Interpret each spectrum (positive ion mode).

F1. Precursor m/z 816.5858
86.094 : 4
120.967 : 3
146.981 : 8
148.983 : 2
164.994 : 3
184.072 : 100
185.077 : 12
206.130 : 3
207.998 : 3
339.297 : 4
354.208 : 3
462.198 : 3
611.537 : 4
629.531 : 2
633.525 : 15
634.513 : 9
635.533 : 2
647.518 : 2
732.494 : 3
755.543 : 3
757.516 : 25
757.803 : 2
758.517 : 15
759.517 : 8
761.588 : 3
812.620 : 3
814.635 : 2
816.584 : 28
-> Tentative composition C46H84NNaO7P+. Likely class: Glycerophospholipids. Confidence 0.85. Elutes at 774 s.
Fragment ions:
146.981: C2H5NaO4P+
611.537: C41H71O3+
758.517: C43H76NaO7P+•
816.584: precursor

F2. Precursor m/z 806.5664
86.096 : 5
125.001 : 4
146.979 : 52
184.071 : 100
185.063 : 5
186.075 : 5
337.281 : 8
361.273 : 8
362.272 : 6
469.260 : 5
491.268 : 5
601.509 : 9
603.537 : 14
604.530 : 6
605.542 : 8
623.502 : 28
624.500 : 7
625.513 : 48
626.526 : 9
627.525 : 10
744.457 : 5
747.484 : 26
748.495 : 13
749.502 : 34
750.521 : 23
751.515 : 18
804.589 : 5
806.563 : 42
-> Tentatively the lipid PC 38:6 (C46H80NO8P, [M+H]+). Confidence 0.58. Elutes at 754 s.
Fragment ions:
86.096: C5H12N+
361.273: C23H37O3+
748.495: C43H73O8P+•
806.563: precursor

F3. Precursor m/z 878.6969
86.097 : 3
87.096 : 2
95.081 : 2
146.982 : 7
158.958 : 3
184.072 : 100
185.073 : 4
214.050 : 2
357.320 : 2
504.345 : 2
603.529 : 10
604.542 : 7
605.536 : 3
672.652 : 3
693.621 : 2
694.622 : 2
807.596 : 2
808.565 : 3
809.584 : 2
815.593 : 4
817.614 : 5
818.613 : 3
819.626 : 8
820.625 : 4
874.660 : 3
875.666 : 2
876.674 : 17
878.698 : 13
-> C52H97NO7P+; most likely C52H96NO7P as [M+H]+. No structure assigned. Confidence 0.79. Elutes at 794 s.
Fragment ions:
603.529: C39H71O4+
604.542: C35H75NO4P+
878.698: precursor

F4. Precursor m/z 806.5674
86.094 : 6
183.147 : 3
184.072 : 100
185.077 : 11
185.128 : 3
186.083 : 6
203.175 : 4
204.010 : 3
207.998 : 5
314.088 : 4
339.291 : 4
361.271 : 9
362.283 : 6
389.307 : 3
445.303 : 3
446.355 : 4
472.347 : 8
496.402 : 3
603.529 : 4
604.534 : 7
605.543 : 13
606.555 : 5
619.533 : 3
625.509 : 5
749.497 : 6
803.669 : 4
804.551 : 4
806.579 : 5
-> Probably PC 38:6, C46H80NO8P, as [M+H]+. Confidence 0.75. Elutes at 800 s.
Fragment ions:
207.998: C5H7NO6P+
361.271: C23H37O3+
362.283: C26H36N+
603.529: C39H71O4+

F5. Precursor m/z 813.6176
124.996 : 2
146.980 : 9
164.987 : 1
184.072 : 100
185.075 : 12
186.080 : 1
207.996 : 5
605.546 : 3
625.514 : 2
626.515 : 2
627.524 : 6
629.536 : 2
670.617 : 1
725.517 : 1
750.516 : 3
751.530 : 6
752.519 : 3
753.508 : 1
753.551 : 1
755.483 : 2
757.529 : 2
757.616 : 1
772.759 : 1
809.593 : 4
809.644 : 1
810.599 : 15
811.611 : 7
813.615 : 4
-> Tentatively the lipid PC 38:3 (C46H86NO8P, [M+H]+). What was isolated is the M+1 isotope of that ion. Confidence 0.69. Elutes at 742 s.

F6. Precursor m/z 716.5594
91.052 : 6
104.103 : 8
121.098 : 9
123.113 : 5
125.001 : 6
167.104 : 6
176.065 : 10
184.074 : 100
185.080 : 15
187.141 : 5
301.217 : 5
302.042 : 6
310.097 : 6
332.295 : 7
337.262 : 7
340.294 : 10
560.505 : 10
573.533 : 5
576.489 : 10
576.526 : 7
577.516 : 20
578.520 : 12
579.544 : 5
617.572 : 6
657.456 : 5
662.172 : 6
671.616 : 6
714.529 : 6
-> Probably PC O-32:2, C40H78NO7P, as [M+H]+. Confidence 0.75. Elutes at 756 s.
Fragment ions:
185.080: C9H13O4+
573.533: C35H74O3P+
577.516: C37H69O4+

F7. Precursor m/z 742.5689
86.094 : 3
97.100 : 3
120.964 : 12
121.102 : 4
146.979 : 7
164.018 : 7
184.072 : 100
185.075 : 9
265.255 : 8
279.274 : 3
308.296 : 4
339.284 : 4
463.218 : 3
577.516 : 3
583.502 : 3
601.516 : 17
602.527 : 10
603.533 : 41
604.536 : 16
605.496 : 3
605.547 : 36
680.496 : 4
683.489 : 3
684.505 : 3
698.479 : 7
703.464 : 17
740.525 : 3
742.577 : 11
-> Probably PC O-34:3, C42H80NO7P, as [M+H]+. A better scan would help confirm this. Confidence 0.78. Elutes at 787 s.
Fragment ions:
601.516: C39H69O4+
603.533: C39H71O4+
605.547: C39H73O4+
680.496: C39H71NO6P+
742.577: precursor

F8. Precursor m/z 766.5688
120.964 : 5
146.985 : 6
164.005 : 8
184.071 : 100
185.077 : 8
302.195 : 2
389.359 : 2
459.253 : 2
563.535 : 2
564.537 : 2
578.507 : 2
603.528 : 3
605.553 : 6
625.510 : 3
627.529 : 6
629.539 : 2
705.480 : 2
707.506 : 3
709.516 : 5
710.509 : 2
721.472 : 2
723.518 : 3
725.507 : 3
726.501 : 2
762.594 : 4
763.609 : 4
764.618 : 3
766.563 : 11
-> Tentative composition C44H81NO7P+. Likely class: Glycerophospholipids. Confidence 0.59. Elutes at 734 s.
Fragment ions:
627.529: C41H71O4+
766.563: precursor

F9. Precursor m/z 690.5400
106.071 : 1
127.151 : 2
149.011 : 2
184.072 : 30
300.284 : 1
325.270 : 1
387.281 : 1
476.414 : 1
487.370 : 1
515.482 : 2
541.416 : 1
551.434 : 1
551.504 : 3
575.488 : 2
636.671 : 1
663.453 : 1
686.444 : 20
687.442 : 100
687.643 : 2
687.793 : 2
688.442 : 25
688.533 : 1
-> Tentative composition C38H77NO7P+. Much of the strong signal is not assigned to this ion. Elutes at 786 s.

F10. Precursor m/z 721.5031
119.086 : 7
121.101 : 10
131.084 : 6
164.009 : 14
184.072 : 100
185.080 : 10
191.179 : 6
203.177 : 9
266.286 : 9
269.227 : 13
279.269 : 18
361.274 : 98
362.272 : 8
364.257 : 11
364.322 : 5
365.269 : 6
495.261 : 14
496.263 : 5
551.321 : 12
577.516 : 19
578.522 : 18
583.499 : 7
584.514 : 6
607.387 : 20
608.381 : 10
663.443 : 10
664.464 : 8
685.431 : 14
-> Tentative composition C44H70N2O4P+. This ion alone may not settle the call. Confidence 0.57. Elutes at 783 s.
Fragment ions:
121.101: C9H13+
203.177: C15H23+
495.261: C30H40O4P+
577.516: C40H67NO+•
584.514: C42H66N+
607.387: C38H56O4P+
608.381: C37H55NO4P+

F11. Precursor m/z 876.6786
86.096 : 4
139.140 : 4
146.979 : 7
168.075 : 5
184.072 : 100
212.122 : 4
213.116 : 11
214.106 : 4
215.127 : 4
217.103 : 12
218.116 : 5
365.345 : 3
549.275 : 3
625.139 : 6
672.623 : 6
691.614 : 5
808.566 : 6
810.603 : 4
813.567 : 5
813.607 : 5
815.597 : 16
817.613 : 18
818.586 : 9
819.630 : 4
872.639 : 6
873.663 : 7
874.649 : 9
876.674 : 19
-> Tentatively the lipid PC O-44:6 (C52H94NO7P, [M+H]+). A better scan would help confirm this. Confidence 0.69. Elutes at 787 s.
Fragment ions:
214.106: C10H16NO4+
218.116: C13H16NO2+
672.623: C44H82NO3+
813.607: C50H86O6P+
876.674: precursor

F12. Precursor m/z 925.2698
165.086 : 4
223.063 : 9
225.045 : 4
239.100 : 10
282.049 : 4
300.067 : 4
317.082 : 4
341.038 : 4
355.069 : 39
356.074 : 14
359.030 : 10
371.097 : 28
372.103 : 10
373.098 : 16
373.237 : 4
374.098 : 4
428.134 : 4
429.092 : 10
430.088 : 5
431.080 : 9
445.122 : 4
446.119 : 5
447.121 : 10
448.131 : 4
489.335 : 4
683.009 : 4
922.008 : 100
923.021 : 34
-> Likely siloxane background ion. A better scan would help confirm this. Confidence 0.93. Elutes at 749 s.

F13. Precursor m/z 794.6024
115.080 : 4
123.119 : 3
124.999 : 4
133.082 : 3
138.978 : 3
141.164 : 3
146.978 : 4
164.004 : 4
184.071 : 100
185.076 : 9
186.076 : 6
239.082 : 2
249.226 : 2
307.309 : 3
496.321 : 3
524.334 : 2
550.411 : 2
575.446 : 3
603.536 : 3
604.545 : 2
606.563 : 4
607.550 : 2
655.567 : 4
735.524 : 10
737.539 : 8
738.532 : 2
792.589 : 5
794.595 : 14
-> Probably PC O-38:5, C46H84NO7P, as [M+H]+. Confidence 0.75. Elutes at 753 s.
Fragment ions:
735.524: C43H76O7P+
737.539: C43H78O7P+
794.595: precursor

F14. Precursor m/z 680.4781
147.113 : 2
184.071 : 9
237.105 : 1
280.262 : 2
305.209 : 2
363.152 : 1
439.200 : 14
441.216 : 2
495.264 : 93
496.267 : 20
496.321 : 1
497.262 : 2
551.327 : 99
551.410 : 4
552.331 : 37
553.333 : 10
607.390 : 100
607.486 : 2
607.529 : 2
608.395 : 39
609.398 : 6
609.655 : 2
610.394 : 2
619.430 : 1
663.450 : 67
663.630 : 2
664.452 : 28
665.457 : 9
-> Tentative composition C42H67NO4P+. Likely class: Organic phosphoric acids and derivatives. Confidence 0.86. Elutes at 781 s.
Fragment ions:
439.200: C26H32O4P+
495.264: C30H40O4P+
551.327: C34H48O4P+
663.450: C42H64O4P+

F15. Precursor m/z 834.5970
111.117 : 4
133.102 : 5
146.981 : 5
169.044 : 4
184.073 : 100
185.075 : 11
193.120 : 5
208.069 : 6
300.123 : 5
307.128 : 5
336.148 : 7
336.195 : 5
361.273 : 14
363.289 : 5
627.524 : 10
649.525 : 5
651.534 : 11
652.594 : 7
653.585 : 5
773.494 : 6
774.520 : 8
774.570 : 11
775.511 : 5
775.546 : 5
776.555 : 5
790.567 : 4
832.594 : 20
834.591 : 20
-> Probably PC 40:6, C48H84NO8P, as [M+H]+. Confidence 0.75. Elutes at 780 s.
Fragment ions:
111.117: C8H15+
193.120: C12H17O2+
307.128: C13H24O6P+
336.195: C22H26NO2+
361.273: C23H37O3+
649.525: C40H74O4P+
653.585: C44H77O3+
776.555: C45H79NO7P+
790.567: C46H81NO7P+
834.591: precursor

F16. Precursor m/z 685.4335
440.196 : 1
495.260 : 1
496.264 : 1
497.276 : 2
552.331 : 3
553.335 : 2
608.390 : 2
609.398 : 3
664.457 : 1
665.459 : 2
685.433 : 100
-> Likely Tris(2,4-di-tert-butylphenyl)phosphate, CC(C)(C)c1ccc(OP(=O)(Oc2ccc(C(C)(C)C)cc2C(C)(C)C)Oc2ccc(C(C)(C)C)cc2C(C)(C)C)c(C(C)(C)C)c1 (C42H63O4P, [M+Na]+). Likely class: Organic phosphoric acids and derivatives. This ion alone may not settle the call. Confidence 0.75. Elutes at 781 s.
Fragment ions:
495.260: C28H41NaO4P+
608.390: C36H58NaO4P+•
609.398: C36H59NaO4P+
685.433: precursor

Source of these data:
Source: Homo sapiens
Acquired on: maXis
Sample metadata: clinical group: cystic fibrosis; extract: ethyl acetate and methanol; method: Bruker maXis Impact II, C18 reversed-phase LC-MS/MS; material: sputum
Study: Longitudinal CF Sputum Samples
Accession: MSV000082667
